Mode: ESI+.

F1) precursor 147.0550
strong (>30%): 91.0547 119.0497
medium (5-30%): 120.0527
Ion formula C8H7N2O+; adduct and structure open. It comes off at 2.4 min.

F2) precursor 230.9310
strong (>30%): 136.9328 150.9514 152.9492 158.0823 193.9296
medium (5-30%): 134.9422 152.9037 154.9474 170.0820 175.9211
Likely inorganic or metal-containing ion. It comes off at 0.8 min.

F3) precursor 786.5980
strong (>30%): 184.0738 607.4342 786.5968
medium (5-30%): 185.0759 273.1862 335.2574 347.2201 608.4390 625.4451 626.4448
Ion C44H85NO8P+, likely [M]+ of C44H85NO8P; structure open. Class: Glycerophospholipids. It comes off at 9.0 min.
Peaks: 184.0738 C5H15NO4P+; 273.1862 C18H25O2+; 335.2574 C21H35O3+; 347.2201 C21H31O4+; 607.4342 C32H64O8P+ loss of C12H21N; 786.5968 C44H85NO8P+ (precursor)

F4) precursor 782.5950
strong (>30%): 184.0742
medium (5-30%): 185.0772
Tentative composition C43H86NNaO7P+. Another ion of the same compound would help confirm this. It comes off at 10.5 min.

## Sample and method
Organism: Camellia sinensis
Material: green tea
Data set: Interlaboratory Comparison of Untargeted Mass Spectrometry Data Uncovers Underlying Causes for Variability
Keywords: natural products, green tea, comparison
